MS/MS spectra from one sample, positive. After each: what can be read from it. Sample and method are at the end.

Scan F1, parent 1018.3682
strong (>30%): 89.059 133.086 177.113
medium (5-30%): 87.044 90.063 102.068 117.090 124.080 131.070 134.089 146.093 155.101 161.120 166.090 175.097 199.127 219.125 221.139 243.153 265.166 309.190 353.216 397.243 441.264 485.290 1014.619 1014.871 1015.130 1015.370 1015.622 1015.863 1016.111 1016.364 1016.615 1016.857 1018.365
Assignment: Low-mass fragments fit 131.070 C6H11O3+, 89.059 C4H9O2+, 87.044 C4H7O2+. Commonly read as 89.059 (polyethylene glycol unit), though other structures fit. RT = 4.6 min

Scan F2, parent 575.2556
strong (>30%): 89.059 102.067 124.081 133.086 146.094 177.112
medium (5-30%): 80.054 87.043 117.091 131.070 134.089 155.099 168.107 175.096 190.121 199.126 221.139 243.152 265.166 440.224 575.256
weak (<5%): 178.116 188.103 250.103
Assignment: [M+H]+ of C33H35FN2O6; a weak lead is CC(C)c1c(C(=O)Nc2cccc(O)c2)c(-c2ccccc2)c(-c2ccc(F)cc2)n1CCC(O)CC(O)CC(=O)O or something close to it. A better scan would help confirm this. (p = 0.50). RT = 4.6 min.
Annotated peaks: 87.043: C4H7O2+ | 117.091: C6H13O2+ | 131.070: C6H11O3+ | 175.096: C8H15O4+ | 250.103: C17H13FN+ | 265.166: C12H25O6+ | 575.256: C33H36FN2O6+ precursor
Candidates for C33H35FN2O6 [M+H]+, with the chance of each: para-Hydroxyatorvastatin, CC(C)c1c(C(=O)Nc2ccc(O)cc2)c(-c2ccccc2)c(-c2ccc(F)cc2)n1CCC(O)CC(O)CC(=O)O: 0.25 | ortho-Hydroxyatorvastatin, CC(C)c1c(C(=O)Nc2ccccc2O)c(-c2ccccc2)c(-c2ccc(F)cc2)n1CCC(O)CC(O)CC(=O)O: 0.22 | CC(C)c1c(C(=O)Nc2cccc(O)c2)c(-c2ccccc2)c(-c2ccc(F)cc2)n1CCC(O)CC(O)CC(=O)O: 0.05 | none of these: 0.48

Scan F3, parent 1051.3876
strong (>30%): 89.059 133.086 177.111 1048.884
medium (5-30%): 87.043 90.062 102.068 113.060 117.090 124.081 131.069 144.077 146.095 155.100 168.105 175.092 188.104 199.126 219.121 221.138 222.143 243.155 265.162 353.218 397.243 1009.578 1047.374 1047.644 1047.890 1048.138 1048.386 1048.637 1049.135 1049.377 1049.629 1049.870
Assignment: Low-mass fragments fit 89.059 C4H9O2+, 87.043 C4H7O2+. Commonly read as 89.059 (polyethylene glycol unit), though other structures fit. RT = 4.6 min

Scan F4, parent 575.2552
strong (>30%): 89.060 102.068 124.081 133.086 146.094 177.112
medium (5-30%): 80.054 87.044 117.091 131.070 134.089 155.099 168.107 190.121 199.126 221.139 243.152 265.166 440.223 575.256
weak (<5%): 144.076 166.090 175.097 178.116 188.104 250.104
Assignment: [M+H]+ of C33H35FN2O6; a weak lead is CC(C)c1c(C(=O)Nc2cccc(O)c2)c(-c2ccccc2)c(-c2ccc(F)cc2)n1CCC(O)CC(O)CC(=O)O or something close to it. Likely class: Pyrroles. A better scan would help confirm this. (p = 0.50). RT = 4.6 min.
Annotated peaks: 87.044: C4H7O2+ | 117.091: C6H13O2+ | 131.070: C6H11O3+ | 265.166: C12H25O6+ | 575.256: C33H36FN2O6+ precursor
Candidates for C33H35FN2O6 [M+H]+, with the chance of each: para-Hydroxyatorvastatin, CC(C)c1c(C(=O)Nc2ccc(O)cc2)c(-c2ccccc2)c(-c2ccc(F)cc2)n1CCC(O)CC(O)CC(=O)O: 0.25 | ortho-Hydroxyatorvastatin, CC(C)c1c(C(=O)Nc2ccccc2O)c(-c2ccccc2)c(-c2ccc(F)cc2)n1CCC(O)CC(O)CC(=O)O: 0.22 | CC(C)c1c(C(=O)Nc2cccc(O)c2)c(-c2ccccc2)c(-c2ccc(F)cc2)n1CCC(O)CC(O)CC(=O)O: 0.05 | none of these: 0.48

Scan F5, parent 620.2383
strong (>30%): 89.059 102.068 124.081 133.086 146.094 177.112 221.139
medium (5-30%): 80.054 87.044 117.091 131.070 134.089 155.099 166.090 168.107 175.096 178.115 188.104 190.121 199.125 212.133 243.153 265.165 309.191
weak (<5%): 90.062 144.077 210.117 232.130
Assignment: Low-mass fragments fit 89.059 C4H9O2+, 87.044 C4H7O2+. Commonly read as 89.059 (polyethylene glycol unit), though other structures fit. RT = 4.6 min

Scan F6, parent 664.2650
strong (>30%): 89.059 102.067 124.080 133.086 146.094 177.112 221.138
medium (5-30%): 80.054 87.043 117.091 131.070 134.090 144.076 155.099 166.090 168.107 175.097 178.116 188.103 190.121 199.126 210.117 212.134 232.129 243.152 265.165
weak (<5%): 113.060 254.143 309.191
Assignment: Low-mass fragments fit 89.059 C4H9O2+, 87.043 C4H7O2+. Commonly read as 89.059 (polyethylene glycol unit), though other structures fit. RT = 4.7 min

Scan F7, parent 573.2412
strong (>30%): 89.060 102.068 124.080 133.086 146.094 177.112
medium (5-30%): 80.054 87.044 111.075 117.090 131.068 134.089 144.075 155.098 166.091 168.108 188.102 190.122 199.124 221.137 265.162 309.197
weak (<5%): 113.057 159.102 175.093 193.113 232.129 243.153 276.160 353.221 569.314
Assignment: C33H34FN2O6+; most likely C33H33FN2O6 as [M+H]+. No structure assigned. A better scan would help confirm this. (p = 0.71). RT = 4.8 min.
Annotated peaks: 87.044: C4H7O2+ | 117.090: C6H13O2+ | 155.098: C8H12FN2+ | 159.102: C8H15O3+ | 190.122: C12H16NO+ | 193.113: C11H14FN2+ | 243.153: C17H20F+

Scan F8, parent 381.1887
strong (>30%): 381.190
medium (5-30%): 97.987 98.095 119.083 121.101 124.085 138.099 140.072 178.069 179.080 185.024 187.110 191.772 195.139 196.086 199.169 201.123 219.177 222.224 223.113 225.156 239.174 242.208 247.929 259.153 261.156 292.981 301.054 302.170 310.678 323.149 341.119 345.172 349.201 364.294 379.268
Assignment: Best ion formula, uncertain: C18H30NaO7+. A better scan would help confirm this. RT = 4.8 min

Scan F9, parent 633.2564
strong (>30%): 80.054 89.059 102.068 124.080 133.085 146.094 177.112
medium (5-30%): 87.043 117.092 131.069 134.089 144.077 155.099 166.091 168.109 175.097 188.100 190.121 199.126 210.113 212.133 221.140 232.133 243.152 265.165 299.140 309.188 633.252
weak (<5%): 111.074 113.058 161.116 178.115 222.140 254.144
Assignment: Low-mass fragments fit 117.092 C6H13O2+, 89.059 C4H9O2+, 87.043 C4H7O2+. Commonly read as 89.059 (polyethylene glycol unit), though other structures fit. RT = 4.8 min

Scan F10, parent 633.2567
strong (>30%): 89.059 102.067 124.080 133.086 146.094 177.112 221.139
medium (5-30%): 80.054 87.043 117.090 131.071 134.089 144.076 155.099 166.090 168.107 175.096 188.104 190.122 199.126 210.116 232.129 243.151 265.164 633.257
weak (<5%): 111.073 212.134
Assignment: Low-mass fragments fit 131.071 C6H11O3+, 89.059 C4H9O2+, 87.043 C4H7O2+. Commonly read as 89.059 (polyethylene glycol unit), though other structures fit. RT = 4.8 min

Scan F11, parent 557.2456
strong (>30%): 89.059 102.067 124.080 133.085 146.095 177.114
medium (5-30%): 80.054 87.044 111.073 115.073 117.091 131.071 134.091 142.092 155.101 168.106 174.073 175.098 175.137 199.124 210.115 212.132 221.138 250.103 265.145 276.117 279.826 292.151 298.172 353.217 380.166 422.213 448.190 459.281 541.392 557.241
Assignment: C33H34FN2O5+; most likely C33H33FN2O5 as [M+H]+. No structure assigned. A better scan would help confirm this. (p = 0.71). RT = 4.9 min.
Annotated peaks: 87.044: C4H7O2+ | 117.091: C6H13O2+ | 168.106: C9H13FN2+• | 212.132: C11H17FN2O+• | 250.103: C17H13FN+ | 276.117: C19H15FN+ | 557.241: C33H34FN2O5+ precursor

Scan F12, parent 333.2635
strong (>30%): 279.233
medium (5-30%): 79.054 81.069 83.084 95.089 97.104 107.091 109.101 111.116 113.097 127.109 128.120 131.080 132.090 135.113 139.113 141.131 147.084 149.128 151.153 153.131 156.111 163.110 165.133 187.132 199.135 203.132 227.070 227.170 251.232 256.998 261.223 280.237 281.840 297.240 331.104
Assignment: Best ion formula, uncertain: C18H37O5+. RT = 4.9 min

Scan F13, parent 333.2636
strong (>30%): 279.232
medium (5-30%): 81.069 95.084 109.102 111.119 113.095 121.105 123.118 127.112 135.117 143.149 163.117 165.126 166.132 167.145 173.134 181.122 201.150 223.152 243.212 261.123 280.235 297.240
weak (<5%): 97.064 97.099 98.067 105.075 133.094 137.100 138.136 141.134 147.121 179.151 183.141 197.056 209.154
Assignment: C18H37O5+; most likely C18H36O5 as [M+H]+. No structure assigned. Likely class: Fatty Acyls. (p = 0.80). RT = 4.9 min.
Annotated peaks: 81.069: C6H9+ | 97.064: C6H9O+ | 109.102: C8H13+ | 113.095: C7H13O+ | 127.112: C8H15O+ | 135.117: C10H15+ | 181.122: C11H17O2+ | 223.152: C10H23O5+ | 279.232: C18H31O2+ (loss of 3 H2O) | 297.240: C18H33O3+ (loss of 2 H2O)
Candidates for C18H36O5 [M+H]+, with the chance of each: 9,10,12-trihydroxyoctadecanoic acid, CCCCCCC(O)CC(O)C(O)CCCCCCCC(=O)O: 0.06 | Isophloionolic acid, O=C(O)CCCCCCCC(O)C(O)CCCCCCCCO: 0.04 | 9,10,13-trihydroxystearic acid, CCCCCC(O)CCC(O)C(O)CCCCCCCC(=O)O: 0.04 | none of these: 0.86

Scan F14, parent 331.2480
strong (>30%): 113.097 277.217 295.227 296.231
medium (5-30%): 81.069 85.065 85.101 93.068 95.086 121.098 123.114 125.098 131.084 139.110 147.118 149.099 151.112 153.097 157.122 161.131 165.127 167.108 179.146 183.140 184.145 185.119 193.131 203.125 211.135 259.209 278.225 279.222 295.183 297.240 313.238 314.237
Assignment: Best ion formula, uncertain: C18H35O5+. RT = 4.9 min

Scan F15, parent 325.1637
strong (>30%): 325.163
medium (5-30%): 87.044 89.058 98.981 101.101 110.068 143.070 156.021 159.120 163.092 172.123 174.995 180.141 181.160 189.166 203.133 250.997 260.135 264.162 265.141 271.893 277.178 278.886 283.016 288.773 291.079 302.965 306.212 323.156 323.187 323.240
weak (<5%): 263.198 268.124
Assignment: Best ion formula, uncertain: C15H26NaO6+. A better scan would help confirm this. RT = 5.1 min

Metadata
Source: Homo sapiens
Acquired on: maXis impact HD
Sample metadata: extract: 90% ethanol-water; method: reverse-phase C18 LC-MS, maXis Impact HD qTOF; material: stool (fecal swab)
Project: American Gut Phase 1 - Metabolomics
